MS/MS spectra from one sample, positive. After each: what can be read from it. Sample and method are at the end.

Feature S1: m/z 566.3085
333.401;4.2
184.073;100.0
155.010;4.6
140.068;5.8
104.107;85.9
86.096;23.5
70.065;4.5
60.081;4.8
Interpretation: Ion formula probably C26H49NO10P+. Elutes at 4.2 min.
Peaks: 184.073 C5H15NO4P+; 155.010 C3H8O5P+; 104.107 C5H14NO+; 86.096 C5H12N+; 70.065 C4H8N+; 60.081 C3H10N+

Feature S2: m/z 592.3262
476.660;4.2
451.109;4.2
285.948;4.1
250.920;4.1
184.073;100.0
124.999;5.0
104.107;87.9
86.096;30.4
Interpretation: Ion formula probably C28H51NO10P+. A better scan would help confirm this. Elutes at 4.2 min.
Peaks: 184.073 C5H15NO4P+; 124.999 C2H6O4P+; 104.107 C5H14NO+; 86.096 C5H12N+
Candidates for C28H50NO10P [M+H]+, with the chance of each: 2-(prostaglandin H2)-glycero-3-phosphocholine, CCCCCC(O)C=CC1C2CC(OO2)C1CC=CCCCC(=O)OC(CO)COP(=O)([O-])OCC[N+](C)(C)C: 9%; 2-(prostaglandin E2)-glycero-3-phosphocholine, CCCCCC(O)C=CC1C(O)CC(=O)C1CC=CCCCC(=O)OC(CO)COP(=O)([O-])OCC[N+](C)(C)C: 6%; not listed: 85%

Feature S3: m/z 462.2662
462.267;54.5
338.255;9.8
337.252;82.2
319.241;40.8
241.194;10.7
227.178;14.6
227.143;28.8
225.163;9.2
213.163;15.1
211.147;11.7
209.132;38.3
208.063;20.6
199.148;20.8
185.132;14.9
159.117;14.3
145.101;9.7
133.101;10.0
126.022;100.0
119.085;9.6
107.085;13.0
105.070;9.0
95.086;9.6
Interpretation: Ion formula probably C26H40NO4S+. Elutes at 4.2 min.
Peaks: 462.267 C26H40NO4S+ precursor; 337.252 C24H33O+; 319.241 C24H31+; 241.194 C18H25+; 227.178 C17H23+; 227.143 C16H19O+; 225.163 C17H21+; 213.163 C16H21+; 211.147 C16H19+; 209.132 C16H17+; 208.063 C7H14NO4S+; 199.148 C15H19+; 185.132 C14H17+; 159.117 C12H15+; 145.101 C11H13+; 133.101 C10H13+; 126.022 C2H8NO3S+; 119.085 C9H11+; 107.085 C8H11+; 105.070 C8H9+; 95.086 C7H11+

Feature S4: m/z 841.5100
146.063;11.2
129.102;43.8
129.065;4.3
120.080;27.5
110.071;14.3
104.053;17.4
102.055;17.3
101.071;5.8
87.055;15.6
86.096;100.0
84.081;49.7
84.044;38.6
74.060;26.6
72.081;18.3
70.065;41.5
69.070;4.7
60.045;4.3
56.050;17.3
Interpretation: By mass alone: 129.102 C6H13N2O+, 120.080 C8H10N+, 110.071 C5H8N3+, 102.055 C4H8NO2+, 101.071 C4H9N2O+, 87.055 C3H7N2O+, 86.096 C5H12N+, 84.081 C5H10N+, 84.044 C4H6NO+, 74.060 C3H8NO+, 72.081 C4H10N+, 70.065 C4H8N+, 56.050 C3H6N+. Possible markers: 120.080 (phenylalanine immonium), 86.096 (leucine or isoleucine immonium), 84.081 (lysine or pipecolate immonium). Formula: undetermined. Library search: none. Elutes at 4.3 min.

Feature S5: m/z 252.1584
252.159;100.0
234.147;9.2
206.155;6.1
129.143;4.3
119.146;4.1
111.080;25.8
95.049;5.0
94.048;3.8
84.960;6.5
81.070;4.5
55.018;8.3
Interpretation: Composition C14H22NO3+; not identified further. A better scan would help confirm this. Elutes at 4.3 min.
Peaks: 252.159 C14H22NO3+ precursor; 111.080 C7H11O+; 95.049 C6H7O+; 81.070 C6H9+; 55.018 C3H3O+

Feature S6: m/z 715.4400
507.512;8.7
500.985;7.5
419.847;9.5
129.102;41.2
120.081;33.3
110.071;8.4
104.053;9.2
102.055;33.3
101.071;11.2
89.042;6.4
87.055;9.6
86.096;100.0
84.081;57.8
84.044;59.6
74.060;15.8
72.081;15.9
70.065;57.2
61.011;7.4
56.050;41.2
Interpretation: By mass alone: 129.102 C6H13N2O+, 120.081 C8H10N+, 110.071 C5H8N3+, 102.055 C4H8NO2+, 101.071 C4H9N2O+, 87.055 C3H7N2O+, 86.096 C5H12N+, 84.081 C5H10N+, 84.044 C4H6NO+, 74.060 C3H8NO+, 72.081 C4H10N+, 70.065 C4H8N+, 56.050 C3H6N+. Possible markers: 120.081 (phenylalanine immonium), 86.096 (leucine or isoleucine immonium), 84.081 (lysine or pipecolate immonium). Formula: undetermined. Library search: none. Elutes at 4.3 min.

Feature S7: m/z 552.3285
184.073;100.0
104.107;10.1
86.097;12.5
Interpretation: Tentatively the lipid LPC 18:2;O2 (C26H50NO9P, [M+H]+). Elutes at 4.3 min.
Peaks: 184.073 C5H15NO4P+; 104.107 C5H14NO+; 86.097 C5H12N+

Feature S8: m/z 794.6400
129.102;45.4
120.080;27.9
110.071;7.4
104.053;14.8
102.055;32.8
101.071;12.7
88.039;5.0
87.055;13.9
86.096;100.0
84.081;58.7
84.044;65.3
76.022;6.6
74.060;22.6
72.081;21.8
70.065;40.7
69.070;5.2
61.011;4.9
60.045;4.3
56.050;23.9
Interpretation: By mass alone: 129.102 C6H13N2O+, 120.080 C8H10N+, 110.071 C5H8N3+, 102.055 C4H8NO2+, 101.071 C4H9N2O+, 88.039 C3H6NO2+, 87.055 C3H7N2O+, 86.096 C5H12N+, 84.081 C5H10N+, 84.044 C4H6NO+, 74.060 C3H8NO+, 72.081 C4H10N+, 70.065 C4H8N+, 69.070 C5H9+, 56.050 C3H6N+. Possible markers: 120.080 (phenylalanine immonium), 86.096 (leucine or isoleucine immonium), 84.081 (lysine or pipecolate immonium). Formula: undetermined. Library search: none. Elutes at 4.3 min.

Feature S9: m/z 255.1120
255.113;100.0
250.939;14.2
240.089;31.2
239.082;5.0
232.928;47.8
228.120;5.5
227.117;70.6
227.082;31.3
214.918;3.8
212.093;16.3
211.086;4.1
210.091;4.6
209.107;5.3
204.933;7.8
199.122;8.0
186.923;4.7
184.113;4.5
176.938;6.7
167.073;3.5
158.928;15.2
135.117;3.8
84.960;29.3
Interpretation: C15H15N2O2+; most likely C15H14N2O2 as [M+H]+. No structure assigned. Elutes at 4.3 min.

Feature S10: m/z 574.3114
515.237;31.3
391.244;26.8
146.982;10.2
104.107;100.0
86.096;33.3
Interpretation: Tentatively the lipid LPC 18:2;O2 (C26H50NO9P, [M+Na]+). Elutes at 4.3 min.
Peaks: 515.237 C23H41NaO9P+ (C3H9N lost); 391.244 C21H36NaO5+; 146.982 C2H5NaO4P+; 104.107 C5H14NO+; 86.096 C5H12N+

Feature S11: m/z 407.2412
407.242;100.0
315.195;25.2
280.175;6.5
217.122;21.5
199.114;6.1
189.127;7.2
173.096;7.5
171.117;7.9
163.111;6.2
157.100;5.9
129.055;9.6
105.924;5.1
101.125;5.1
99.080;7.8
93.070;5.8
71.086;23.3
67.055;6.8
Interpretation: Ranked ion formulas (unconfirmed): C23H35O6+, score 0.64. If right, neutral C23H34O6, [M+H]+. If C23H35O6+: peaks explained: 315.195 C20H27O3+, 217.122 C14H17O2+, 189.127 C13H17O+, 173.096 C12H13O+, 171.117 C13H15+, 163.111 C11H15O+, 157.100 C12H13+, 129.055 C6H9O3+, 99.080 C6H11O+, 93.070 C7H9+, 71.086 C5H11+, 67.055 C5H7+. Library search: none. Elutes at 4.3 min.

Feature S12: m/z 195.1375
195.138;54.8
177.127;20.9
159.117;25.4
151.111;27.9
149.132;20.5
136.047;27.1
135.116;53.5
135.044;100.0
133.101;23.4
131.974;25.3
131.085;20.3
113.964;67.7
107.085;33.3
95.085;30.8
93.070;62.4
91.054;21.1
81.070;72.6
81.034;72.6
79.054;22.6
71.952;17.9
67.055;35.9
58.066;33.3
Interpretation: Composition C12H19O2+; not identified further. Elutes at 4.4 min.
Peaks: 195.138 C12H19O2+ precursor; 177.127 C12H17O+ (H2O lost); 159.117 C12H15+ (2 H2O lost); 151.111 C10H15O+ (C2H4O lost); 149.132 C11H17+ (CH2O2 lost); 135.116 C10H15+ (C2H4O2 lost); 133.101 C10H13+ (C2H6O2 lost); 131.085 C10H11+ (C2H8O2 lost); 107.085 C8H11+ (C4H8O2 lost); 95.085 C7H11+; 93.070 C7H9+; 91.054 C7H7+; 81.070 C6H9+; 81.034 C5H5O+; 79.054 C6H7+; 67.055 C5H7+

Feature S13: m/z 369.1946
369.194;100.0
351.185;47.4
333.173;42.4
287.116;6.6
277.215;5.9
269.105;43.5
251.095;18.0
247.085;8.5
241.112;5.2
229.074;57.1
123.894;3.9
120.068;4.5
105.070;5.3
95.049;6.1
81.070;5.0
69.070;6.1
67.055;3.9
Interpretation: Losses from the precursor: H2O to 351.185, 2 H2O to 333.173. Ranked ion formulas (unconfirmed): C16H35O5P2+, score 0.59. If right, neutral C16H34O5P2, [M+H]+. If C16H35O5P2+: main product ions: 351.185 C16H33O4P2+, 333.173 C16H31O3P2+, 287.116 C10H25O5P2+, 269.105 C10H23O4P2+, 251.095 C10H21O3P2+, 247.085 C7H21O5P2+, 241.112 C9H23O3P2+, 229.074 C7H19O4P2+, 105.070 C8H9+, 95.049 C6H7O+, 81.070 C6H9+, 69.070 C5H9+, 67.055 C5H7+. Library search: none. Elutes at 4.4 min.

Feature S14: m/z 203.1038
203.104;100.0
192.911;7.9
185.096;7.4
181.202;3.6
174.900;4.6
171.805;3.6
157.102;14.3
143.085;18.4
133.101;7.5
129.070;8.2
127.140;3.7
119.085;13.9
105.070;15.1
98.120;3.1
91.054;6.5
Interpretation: Ion formula probably C11H16NaO2+. Elutes at 4.4 min.
Peaks: 203.104 C11H16NaO2+ precursor; 143.085 C11H11+ (H5NaO2 lost); 133.101 C10H13+ (CH3NaO2 lost); 129.070 C10H9+ (CH7NaO2 lost); 119.085 C9H11+ (C2H5NaO2 lost); 105.070 C8H9+ (C3H7NaO2 lost); 91.054 C7H7+

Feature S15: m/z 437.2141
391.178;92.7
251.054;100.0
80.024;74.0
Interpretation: Ion formula probably C21H34NaO8+. A better scan would help confirm this. Elutes at 4.4 min.

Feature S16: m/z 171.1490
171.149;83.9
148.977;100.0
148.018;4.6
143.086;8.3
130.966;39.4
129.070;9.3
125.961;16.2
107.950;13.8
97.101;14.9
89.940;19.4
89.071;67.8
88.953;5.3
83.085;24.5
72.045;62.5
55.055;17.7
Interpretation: Ion formula probably C9H19N2O+. Elutes at 4.4 min.

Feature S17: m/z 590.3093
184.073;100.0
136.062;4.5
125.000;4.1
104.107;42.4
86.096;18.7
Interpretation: Ion formula probably C28H49NO10P+. Elutes at 4.4 min.
Peaks: 184.073 C5H15NO4P+; 125.000 C2H6O4P+; 104.107 C5H14NO+; 86.096 C5H12N+

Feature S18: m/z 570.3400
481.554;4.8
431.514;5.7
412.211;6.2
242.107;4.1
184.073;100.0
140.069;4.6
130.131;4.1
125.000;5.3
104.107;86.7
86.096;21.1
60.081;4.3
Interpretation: Tentatively the lipid LPC 18:1;O3 (C26H52NO10P, [M+H]+). Elutes at 4.4 min.
Peaks: 412.211 C17H35NO8P+; 184.073 C5H15NO4P+; 125.000 C2H6O4P+; 104.107 C5H14NO+; 86.096 C5H12N+; 60.081 C3H10N+

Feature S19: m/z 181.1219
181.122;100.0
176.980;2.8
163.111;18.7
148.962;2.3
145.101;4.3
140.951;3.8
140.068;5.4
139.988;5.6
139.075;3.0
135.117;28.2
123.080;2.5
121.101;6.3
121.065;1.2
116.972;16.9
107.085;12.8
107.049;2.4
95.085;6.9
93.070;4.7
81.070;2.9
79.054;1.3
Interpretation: Likely Dihydroactinidiolide, CC1(C)CCCC2(C)OC(=O)C=C12 (C11H16O2, [M+H]+). Elutes at 4.5 min.
Peaks: 181.122 C11H17O2+ precursor; 163.111 C11H15O+ (H2O lost); 145.101 C11H13+ (2 H2O lost); 139.075 C8H11O2+ (C3H6 lost); 135.117 C10H15+ (CH2O2 lost); 123.080 C8H11O+ (C3H6O lost); 121.101 C9H13+ (C2H4O2 lost); 121.065 C8H9O+ (C3H8O lost); 107.085 C8H11+ (C3H6O2 lost); 107.049 C7H7O+ (C4H10O lost); 95.085 C7H11+ (C4H6O2 lost); 93.070 C7H9+ (C4H8O2 lost); 81.070 C6H9+; 79.054 C6H7+
Candidates for C11H16O2 [M+H]+, with the chance of each: Dihydroactinidiolide, CC1(C)CCCC2(C)OC(=O)C=C12: 87%; not listed: 13%

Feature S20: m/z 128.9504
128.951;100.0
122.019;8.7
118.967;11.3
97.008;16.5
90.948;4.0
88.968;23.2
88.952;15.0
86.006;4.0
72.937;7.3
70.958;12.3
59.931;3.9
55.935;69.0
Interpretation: Likely inorganic or metal-containing ion. Elutes at 4.5 min.

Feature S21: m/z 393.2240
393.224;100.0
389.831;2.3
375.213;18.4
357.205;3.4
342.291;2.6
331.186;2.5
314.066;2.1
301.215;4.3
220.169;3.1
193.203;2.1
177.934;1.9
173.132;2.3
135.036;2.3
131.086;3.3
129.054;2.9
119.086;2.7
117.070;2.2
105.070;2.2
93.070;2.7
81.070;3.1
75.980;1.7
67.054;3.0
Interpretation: Ion formula probably C20H34NaO6+. Elutes at 4.5 min.
Peaks: 393.224 C20H34NaO6+ precursor; 375.213 C20H32NaO5+ (H2O lost); 331.186 C18H28NaO4+ (C2H6O2 lost); 301.215 C20H29O2+ (H5NaO4 lost); 173.132 C13H17+; 131.086 C10H11+; 129.054 C6H9O3+; 119.086 C9H11+; 117.070 C9H9+; 105.070 C8H9+; 93.070 C7H9+; 81.070 C6H9+; 67.054 C5H7+
Candidates for C20H34O6 [M+Na]+, with the chance of each: CCC(O)CCC(O)C=CC1C(O)CC(=O)C1CCCCCCC(=O)O: 8%; 6-keto-PGF1a, CCCCCC(O)C=CC1C(O)CC(O)C1CC(=O)CCCCC(=O)O: 6%; TXB2, CCCCCC(O)C=CC1OC(O)CC(O)C1CC=CCCCC(=O)O: 4%; 19R-Hydroxy-PGE1, CC(O)CCCC(O)C=CC1C(O)CC(=O)C1CCCCCCC(=O)O: 3%; CCCCC(O)C(O)C=CC1C(O)CC(=O)C1CCCCCCC(=O)O: 3%; not listed: 76%

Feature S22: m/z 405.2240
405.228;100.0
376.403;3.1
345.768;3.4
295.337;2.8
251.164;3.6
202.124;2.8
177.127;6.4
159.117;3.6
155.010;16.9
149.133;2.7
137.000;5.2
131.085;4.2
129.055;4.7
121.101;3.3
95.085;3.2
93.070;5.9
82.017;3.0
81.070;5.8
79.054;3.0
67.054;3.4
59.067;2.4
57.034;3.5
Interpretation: By mass alone: 159.117 C12H15+, 131.085 C10H11+, 129.055 C6H9O3+, 121.101 C9H13+, 95.085 C7H11+, 93.070 C7H9+, 81.070 C6H9+, 79.054 C6H7+, 67.054 C5H7+, 57.034 C3H5O+. Ranked ion formulas (unconfirmed): C18H38KO7+, score 0.09. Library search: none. Elutes at 4.6 min.

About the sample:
Species: Mus musculus
Acquired on: Q Exactive
Preparation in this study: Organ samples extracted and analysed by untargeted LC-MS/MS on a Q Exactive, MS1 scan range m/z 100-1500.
Sample metadata: sex: female
Dataset: ABX 3D Mouse Plates 22-28
Repository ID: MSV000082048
